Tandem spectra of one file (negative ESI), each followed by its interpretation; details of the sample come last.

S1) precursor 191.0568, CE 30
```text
m/z=109.0292 height=5 label=C6H5O2- loss of CH6O4
m/z=111.0083 height=100 label=C5H3O3- loss of C2H8O3
m/z=127.0397 height=7 label=C6H7O3- loss of CH2O2 + H2O
```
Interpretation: Tentatively Quinic acid, O=C(O)C1(O)CC(O)C(O)C(O)C1 (C7H12O6, [M-H]-). Estimated probability 0.56. The spectrum may be mixed. RT 0.7 min.
Structure candidates for C7H12O6 [M-H]-, most likely first: Quinic acid, O=C(O)C1(O)CC(O)C(O)C(O)C1 0.56 | something else 0.44

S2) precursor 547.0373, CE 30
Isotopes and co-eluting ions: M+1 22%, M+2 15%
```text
m/z=111.0083 height=61 label=C5H3O3-
m/z=191.0195 height=100 label=C6H7O7-
m/z=317.0557 height=63
```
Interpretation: Best ion formula, uncertain: C15H21N2O16P2-. This ion alone may not settle the call. Estimated probability 0.75. RT 0.7 min.

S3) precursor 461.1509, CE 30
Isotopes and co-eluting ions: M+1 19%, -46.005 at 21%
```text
m/z=125.0236 height=61 label=C6H5O3-
m/z=415.1453 height=100 label=C15H27O13- loss of CH2O2
```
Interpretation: Best ion formula, uncertain: C16H29O15-. This scan alone may not settle the call. Estimated probability 0.86. RT 0.9 min.

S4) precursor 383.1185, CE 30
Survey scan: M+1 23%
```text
m/z=191.0558 height=100 label=C7H11O6- loss of C7H12O6
```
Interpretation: Best ion formula, uncertain: C14H23O12-. This ion alone may not settle the call. Estimated probability 0.62. RT 0.9 min.

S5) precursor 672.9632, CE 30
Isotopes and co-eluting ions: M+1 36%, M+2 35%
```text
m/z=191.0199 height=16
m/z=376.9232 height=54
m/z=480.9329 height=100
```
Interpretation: Reads as inorganic or metal-containing ion. Estimated probability 0.80. RT 0.7 min.

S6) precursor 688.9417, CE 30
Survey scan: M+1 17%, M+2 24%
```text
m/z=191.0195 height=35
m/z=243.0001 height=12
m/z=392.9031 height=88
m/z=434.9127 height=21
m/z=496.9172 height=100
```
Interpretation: Reads as inorganic or metal-containing ion. Estimated probability 0.80. RT 0.7 min.

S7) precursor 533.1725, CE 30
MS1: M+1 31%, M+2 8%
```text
m/z=191.0555 height=100 label=C7H11O6-
```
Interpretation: Best ion formula, uncertain: C19H33O17-. This scan alone may not settle the call. Estimated probability 0.72. RT 0.8 min.

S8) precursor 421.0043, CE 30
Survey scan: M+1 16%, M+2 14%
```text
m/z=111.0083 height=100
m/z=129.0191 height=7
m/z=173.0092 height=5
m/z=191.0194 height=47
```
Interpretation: Small ions: 173.0092 C6H5O6-, 111.0083 C5H3O3-. Tentative formulas, best first: C11H10N4O12P- (96% of fragment height); C10H14O16P- (91% of fragment height). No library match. RT 0.7 min.

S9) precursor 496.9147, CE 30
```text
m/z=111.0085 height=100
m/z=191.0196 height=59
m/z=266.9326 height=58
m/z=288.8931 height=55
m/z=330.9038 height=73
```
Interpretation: Reads as inorganic or metal-containing ion. This scan alone may not settle the call. Estimated probability 0.78. RT 0.7 min.

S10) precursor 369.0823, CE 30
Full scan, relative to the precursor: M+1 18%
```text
m/z=135.0451 height=23 label=C8H7O2-
m/z=207.0512 height=100 label=C7H11O7- loss of C9H6O3
```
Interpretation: Ion C16H17O10-, likely [M-H]- of C16H18O10; structure open. Estimated probability 0.83. RT 0.8 min.
Structure candidates for C16H18O10 [M-H]-, most likely first: O=C(C=Cc1ccc(O)c(O)c1)OC1CC(O)(C(=O)O)C(O)C(O)C1O 0.21 | O=C(C=Cc1ccc(O)c(O)c1)OC1C(O)C(O)CC(O)(C(=O)O)C1O (in silico) 0.09 | something else 0.70

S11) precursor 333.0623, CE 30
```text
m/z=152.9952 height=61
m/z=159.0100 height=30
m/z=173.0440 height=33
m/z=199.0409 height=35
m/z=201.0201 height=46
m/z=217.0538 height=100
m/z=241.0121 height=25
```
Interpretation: Best ion formula, uncertain: C16H13O8-. This scan alone may not settle the call. RT 0.7 min.

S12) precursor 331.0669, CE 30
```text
m/z=125.0245 height=100 label=C6H5O3-
m/z=149.9950 height=67
m/z=168.0062 height=86 label=C7H4O5-•
m/z=204.4056 height=27
```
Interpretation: Ion C13H15O10-, likely [M-H]- of C13H16O10; structure open. Estimated probability 0.96. RT 0.9 min.

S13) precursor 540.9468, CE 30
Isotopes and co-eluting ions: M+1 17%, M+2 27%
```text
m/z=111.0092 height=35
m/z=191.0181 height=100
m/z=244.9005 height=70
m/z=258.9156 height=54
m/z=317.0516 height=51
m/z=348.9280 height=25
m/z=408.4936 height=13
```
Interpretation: Reads as inorganic or metal-containing ion. This scan alone may not settle the call. Estimated probability 0.78. RT 0.7 min.

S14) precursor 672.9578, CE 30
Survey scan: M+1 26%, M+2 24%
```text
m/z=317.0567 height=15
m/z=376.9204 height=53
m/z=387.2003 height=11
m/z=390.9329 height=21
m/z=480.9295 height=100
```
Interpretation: Reads as inorganic or metal-containing ion. Estimated probability 0.80. RT 0.7 min.

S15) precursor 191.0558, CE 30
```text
m/z=111.0087 height=100 label=C5H3O3- loss of C2H8O3
m/z=127.0386 height=6
m/z=191.0550 height=6 label=precursor
```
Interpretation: Tentatively Quinic acid, O=C(O)C1(O)CC(O)C(O)C(O)C1 (C7H12O6, [M-H]-). Estimated probability 0.56. The spectrum may be mixed. RT 0.8 min.
Structure candidates for C7H12O6 [M-H]-, most likely first: Quinic acid, O=C(O)C1(O)CC(O)C(O)C(O)C1 0.56 | something else 0.44

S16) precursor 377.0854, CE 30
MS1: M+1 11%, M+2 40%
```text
m/z=110.9848 height=81 label=CH4O4P-
m/z=185.0215 height=100 label=C4H10O6P- loss of C7H12O6
m/z=191.0563 height=42 label=C7H11O6- loss of C4H11O6P
```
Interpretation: Best ion formula, uncertain: C11H22O12P-. This scan alone may not settle the call. Estimated probability 0.70. RT 0.8 min.

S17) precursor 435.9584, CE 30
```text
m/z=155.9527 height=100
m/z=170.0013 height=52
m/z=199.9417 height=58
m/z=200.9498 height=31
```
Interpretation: Reads as inorganic or metal-containing ion. Estimated probability 0.80. RT 0.7 min.

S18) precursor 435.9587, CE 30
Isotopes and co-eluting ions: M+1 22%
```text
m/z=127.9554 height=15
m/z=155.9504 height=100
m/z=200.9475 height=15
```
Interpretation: Reads as inorganic or metal-containing ion. This scan alone may not settle the call. Estimated probability 0.78. RT 0.9 min.

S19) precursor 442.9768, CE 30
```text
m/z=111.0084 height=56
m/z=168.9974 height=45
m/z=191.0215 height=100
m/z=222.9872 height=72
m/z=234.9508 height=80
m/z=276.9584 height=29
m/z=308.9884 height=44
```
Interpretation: Reads as inorganic or metal-containing ion. This scan alone may not settle the call. Estimated probability 0.77. RT 0.7 min.

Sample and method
Sample origin: Ipomoea batatas
MS platform: Shimadzu LCMS-9030
Strain: Jane
Method: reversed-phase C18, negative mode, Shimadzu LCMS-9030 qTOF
Material: leaves
Extract: 80% methanol
Run details: number: 2
Dataset: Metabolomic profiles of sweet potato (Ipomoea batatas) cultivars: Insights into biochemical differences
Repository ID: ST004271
